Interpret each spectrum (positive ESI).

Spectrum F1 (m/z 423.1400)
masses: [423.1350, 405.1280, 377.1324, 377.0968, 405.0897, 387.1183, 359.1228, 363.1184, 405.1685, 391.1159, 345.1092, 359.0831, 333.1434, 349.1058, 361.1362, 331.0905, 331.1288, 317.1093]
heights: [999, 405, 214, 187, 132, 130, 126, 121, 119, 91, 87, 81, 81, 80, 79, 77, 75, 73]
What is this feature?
Mass differences fit H2O to 405.1280, 2 H2O to 387.1183, C2H6O to 377.0968, CH2O2 + H2O to 359.1228. Observed at 1.2 min.

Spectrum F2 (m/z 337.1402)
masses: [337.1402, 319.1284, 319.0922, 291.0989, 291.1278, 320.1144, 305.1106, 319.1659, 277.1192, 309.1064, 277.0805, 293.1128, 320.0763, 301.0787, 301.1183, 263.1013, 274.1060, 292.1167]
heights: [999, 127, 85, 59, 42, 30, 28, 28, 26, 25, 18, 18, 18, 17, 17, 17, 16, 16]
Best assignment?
Mass differences fit H2O to 319.1284, 2 H2O to 301.1183, C2H6O to 291.0989, C2H4O2 to 277.1192. Observed at 1.3 min.

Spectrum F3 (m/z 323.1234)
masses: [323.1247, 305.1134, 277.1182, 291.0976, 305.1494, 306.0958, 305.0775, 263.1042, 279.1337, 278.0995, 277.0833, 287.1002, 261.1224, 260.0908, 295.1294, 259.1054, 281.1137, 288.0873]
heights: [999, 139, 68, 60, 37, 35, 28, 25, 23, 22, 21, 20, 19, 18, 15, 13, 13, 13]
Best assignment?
Mass differences fit NH3 to 306.0958, CH4O to 291.0976, CO2 to 279.1337, CH2O2 to 277.1182. Formula candidates: C13H21ClN4NaO2+ (score 0.31, explains 76%). Observed at 1.1 min.

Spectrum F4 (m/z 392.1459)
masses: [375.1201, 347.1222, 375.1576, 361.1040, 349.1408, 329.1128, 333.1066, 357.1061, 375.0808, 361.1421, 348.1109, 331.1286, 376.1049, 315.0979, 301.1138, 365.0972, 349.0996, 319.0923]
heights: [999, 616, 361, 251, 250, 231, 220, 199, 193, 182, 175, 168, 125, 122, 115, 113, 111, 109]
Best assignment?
Mass differences fit CH5N to 361.1040. Observed at 1.0 min.

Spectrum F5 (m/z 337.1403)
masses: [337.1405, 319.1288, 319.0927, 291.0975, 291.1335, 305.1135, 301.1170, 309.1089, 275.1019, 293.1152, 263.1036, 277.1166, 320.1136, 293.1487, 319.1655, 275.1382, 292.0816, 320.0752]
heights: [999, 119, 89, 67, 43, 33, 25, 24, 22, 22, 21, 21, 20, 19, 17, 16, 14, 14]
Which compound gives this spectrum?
Mass differences fit H2O to 319.1288, CH4O to 305.1135, CH2O2 to 291.1335, C2H6O to 291.0975. Observed at 1.0 min.

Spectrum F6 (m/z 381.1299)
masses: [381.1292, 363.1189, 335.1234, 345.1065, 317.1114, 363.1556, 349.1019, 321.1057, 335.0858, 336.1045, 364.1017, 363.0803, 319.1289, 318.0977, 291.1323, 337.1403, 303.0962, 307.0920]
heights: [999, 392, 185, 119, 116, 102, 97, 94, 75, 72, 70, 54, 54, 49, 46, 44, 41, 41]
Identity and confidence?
Likely metal adduct ion. Observed at 1.1 min.

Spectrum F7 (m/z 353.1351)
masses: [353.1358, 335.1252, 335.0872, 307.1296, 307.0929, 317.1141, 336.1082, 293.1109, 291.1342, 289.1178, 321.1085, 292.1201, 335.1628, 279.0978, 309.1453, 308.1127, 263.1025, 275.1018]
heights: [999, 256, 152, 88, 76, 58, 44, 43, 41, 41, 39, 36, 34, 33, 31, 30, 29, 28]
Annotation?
Mass differences fit NH3 to 336.1082, 2 H2O to 317.1141, CH2O2 to 307.1296, C2H6O to 307.0929. Observed at 1.2 min.

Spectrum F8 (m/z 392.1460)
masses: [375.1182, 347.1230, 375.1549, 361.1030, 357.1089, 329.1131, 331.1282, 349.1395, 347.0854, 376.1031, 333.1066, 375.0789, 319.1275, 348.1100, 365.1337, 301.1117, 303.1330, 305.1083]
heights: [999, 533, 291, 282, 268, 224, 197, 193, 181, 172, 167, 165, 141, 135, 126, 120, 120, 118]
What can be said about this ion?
Mass differences fit NH3 to 375.1182, CH5N to 361.1030, H2O + NH3 to 357.1089, CH3NO to 347.1230. Formula candidates: C19H26N3O2S2+ (score 0.19, explains 74%). Observed at 1.1 min.

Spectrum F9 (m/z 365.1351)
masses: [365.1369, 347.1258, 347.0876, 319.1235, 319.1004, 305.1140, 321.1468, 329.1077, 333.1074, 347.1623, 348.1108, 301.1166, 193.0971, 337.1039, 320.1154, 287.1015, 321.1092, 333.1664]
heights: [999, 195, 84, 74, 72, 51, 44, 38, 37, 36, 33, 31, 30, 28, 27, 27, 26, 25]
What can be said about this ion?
Mass differences fit C2H4 to 337.1039, CH4O to 333.1074, C2H4O2 to 305.1140. Observed at 1.0 min.

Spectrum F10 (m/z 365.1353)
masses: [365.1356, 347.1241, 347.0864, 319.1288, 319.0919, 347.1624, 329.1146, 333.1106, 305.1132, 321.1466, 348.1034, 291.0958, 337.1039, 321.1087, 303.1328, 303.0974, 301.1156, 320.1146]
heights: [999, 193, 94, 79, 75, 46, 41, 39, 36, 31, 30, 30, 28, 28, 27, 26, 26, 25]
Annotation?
Mass differences fit H2O to 347.1241, 2 H2O to 329.1146, CH2O2 to 319.1288, C2H6O to 319.0919. Observed at 1.1 min.

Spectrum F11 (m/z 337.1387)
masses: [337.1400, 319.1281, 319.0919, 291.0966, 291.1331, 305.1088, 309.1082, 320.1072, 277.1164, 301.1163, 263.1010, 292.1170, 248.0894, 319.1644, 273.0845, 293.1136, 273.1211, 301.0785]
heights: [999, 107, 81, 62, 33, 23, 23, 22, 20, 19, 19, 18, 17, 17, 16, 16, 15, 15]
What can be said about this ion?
Best ion formula, uncertain: C16H21N2O6+. Observed at 1.0 min.
Annotated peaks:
  263.1010 C13H15N2O4+ loss of C3H6O2
  273.1211 C15H17N2O3+ loss of CH2O2 + H2O
  277.1164 C14H17N2O4+ loss of C2H4O2
  291.0966 C14H15N2O5+ loss of C2H6O
  291.1331 C15H19N2O4+ loss of CH2O2
  292.1170 C15H18NO5+ loss of CH3NO
  301.1163 C16H17N2O4+ loss of 2 H2O
  319.1281 C16H19N2O5+ loss of H2O
  337.1400 precursor

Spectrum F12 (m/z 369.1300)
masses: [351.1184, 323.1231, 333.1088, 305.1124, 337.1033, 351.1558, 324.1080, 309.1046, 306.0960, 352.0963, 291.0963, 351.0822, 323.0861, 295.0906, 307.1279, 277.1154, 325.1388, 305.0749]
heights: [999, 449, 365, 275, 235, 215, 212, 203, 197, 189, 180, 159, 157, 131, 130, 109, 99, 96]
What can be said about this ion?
Mass differences fit H2O to 351.1184, 2 H2O to 333.1088, CH2O2 to 323.1231, CH2O2 + H2O to 305.1124. Observed at 1.2 min.

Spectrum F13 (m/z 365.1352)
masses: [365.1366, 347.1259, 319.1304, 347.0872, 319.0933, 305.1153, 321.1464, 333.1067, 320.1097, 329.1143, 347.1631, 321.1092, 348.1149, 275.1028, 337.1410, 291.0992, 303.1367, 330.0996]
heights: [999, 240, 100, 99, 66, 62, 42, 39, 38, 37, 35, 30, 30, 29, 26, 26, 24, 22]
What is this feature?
Mass differences fit 2 H2O to 329.1143, C2H6O to 319.0933. Observed at 1.2 min.

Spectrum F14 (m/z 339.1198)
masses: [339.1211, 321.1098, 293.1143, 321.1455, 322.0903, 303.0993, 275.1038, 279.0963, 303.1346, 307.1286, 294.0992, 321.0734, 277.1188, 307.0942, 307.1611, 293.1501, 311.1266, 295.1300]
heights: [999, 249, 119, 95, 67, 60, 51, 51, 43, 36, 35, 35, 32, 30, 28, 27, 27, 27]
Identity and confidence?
Mass differences fit CO2 to 295.1300, CH2O2 to 293.1143, CH2O2 + H2O to 275.1038. Observed at 1.0 min.

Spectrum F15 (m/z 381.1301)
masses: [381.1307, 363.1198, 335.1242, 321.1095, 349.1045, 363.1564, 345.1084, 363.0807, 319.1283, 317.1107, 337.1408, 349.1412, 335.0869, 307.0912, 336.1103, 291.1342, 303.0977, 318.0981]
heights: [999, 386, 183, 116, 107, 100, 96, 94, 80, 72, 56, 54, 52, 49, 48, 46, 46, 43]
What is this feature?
Likely metal adduct ion. Observed at 1.1 min.

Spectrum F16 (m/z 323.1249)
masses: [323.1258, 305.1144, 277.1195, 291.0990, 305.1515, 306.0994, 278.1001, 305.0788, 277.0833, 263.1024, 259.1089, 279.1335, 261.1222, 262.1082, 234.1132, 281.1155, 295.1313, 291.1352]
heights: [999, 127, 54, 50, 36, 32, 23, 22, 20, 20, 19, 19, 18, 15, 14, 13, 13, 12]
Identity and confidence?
Mass differences fit H2O to 305.1144, CH4O to 291.0990, CH2O2 to 277.1195, C2H6O to 277.0833. Formula candidates: C18H20NaO4+ (score 0.25, explains 59%). Observed at 1.0 min.

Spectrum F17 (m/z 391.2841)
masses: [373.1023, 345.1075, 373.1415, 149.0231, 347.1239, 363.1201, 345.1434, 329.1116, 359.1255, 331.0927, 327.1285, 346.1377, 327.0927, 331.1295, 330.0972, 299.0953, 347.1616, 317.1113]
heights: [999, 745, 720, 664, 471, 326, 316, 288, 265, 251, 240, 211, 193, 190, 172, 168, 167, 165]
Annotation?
Best ion formula, uncertain: C24H39O4+. Observed at 1.2 min.

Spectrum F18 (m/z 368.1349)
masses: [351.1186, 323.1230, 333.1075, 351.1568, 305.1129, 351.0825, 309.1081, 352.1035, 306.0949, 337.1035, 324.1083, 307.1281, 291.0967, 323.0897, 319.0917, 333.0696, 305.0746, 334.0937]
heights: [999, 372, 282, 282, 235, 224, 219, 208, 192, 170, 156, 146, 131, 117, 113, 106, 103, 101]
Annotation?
Likely metal adduct ion. Observed at 1.0 min.

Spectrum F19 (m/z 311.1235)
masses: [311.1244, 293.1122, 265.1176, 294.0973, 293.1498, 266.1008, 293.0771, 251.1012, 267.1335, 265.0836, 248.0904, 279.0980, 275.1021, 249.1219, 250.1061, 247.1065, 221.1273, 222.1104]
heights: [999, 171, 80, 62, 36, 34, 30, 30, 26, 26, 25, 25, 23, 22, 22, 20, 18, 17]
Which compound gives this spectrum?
Mass differences fit NH3 to 294.0973, H2O to 293.1122, CH3NO to 266.1008, CH2O2 to 265.1176. Observed at 1.1 min.

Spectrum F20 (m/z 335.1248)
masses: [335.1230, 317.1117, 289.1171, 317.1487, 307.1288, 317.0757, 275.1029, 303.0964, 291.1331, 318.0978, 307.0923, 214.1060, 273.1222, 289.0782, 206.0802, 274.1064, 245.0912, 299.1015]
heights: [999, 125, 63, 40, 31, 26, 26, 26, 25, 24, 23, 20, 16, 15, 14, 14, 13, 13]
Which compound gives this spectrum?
Mass differences fit NH3 to 318.0978, CO to 307.1288, C2H4 to 307.0923, C2H4O2 to 275.1029. Observed at 1.3 min.

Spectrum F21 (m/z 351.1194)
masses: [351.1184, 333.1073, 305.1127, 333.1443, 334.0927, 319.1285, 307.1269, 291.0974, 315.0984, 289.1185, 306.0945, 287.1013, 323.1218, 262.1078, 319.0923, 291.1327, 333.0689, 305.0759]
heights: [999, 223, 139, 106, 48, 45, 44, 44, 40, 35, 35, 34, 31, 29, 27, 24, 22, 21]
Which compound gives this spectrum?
Mass differences fit NH3 to 334.0927, H2O to 333.1073, CH2O2 to 305.1127, C2H4O2 to 291.0974. Observed at 1.1 min.

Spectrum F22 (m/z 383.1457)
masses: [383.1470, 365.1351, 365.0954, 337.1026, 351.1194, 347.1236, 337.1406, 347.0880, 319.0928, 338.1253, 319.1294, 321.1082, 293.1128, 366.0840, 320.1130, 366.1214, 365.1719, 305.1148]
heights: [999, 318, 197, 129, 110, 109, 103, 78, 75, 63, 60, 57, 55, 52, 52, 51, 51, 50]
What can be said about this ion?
C20H24NaO6+; most likely C20H24O6 as [M+Na]+. No structure assigned. A better scan would help confirm this. Observed at 1.1 min.
Annotated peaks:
  293.1128 C17H18NaO3+ loss of C3H6O3
  319.1294 C19H20NaO3+ loss of CH2O2 + H2O
  321.1082 C18H18NaO4+ loss of C2H6O2
  337.1026 C18H18NaO5+ loss of C2H6O
  337.1406 C19H22NaO4+ loss of CH2O2
  351.1194 C19H20NaO5+ loss of CH4O
  365.1351 C20H22NaO5+ loss of H2O
  383.1470 precursor

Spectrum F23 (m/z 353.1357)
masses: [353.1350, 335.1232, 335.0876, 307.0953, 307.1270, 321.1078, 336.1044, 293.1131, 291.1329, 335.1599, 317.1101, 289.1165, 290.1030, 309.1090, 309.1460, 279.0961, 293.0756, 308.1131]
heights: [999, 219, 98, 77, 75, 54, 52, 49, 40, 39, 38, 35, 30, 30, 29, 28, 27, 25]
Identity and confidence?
Mass differences fit CH4O to 321.1078, CO2 to 309.1460, CH3NO to 308.1131, C2H4O2 to 293.1131. Observed at 1.2 min.

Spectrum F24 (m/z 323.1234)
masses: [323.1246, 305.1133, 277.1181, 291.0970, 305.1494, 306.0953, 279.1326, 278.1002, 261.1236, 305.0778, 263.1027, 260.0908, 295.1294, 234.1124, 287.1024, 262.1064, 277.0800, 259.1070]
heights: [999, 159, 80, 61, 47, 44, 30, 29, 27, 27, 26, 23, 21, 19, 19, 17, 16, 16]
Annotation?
Mass differences fit NH3 to 306.0953, H2O to 305.1133, CH4O to 291.0970, CH2O2 to 277.1181. Observed at 1.3 min.

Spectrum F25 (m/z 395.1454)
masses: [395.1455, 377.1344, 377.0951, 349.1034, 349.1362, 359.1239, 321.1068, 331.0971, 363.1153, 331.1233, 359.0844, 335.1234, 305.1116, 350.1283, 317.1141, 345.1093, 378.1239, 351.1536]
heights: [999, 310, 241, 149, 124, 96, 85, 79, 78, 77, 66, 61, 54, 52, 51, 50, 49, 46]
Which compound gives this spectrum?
Likely metal adduct ion. Observed at 1.1 min.

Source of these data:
Source given for the study: environmental samples
Mass spectrometer: Q Exactive
Study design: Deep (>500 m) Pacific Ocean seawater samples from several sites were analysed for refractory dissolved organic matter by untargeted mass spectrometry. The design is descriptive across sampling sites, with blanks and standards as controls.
Sample metadata: setting: Station M, Pacific, deep water (>500 m); material: deep seawater dissolved organic matter
Data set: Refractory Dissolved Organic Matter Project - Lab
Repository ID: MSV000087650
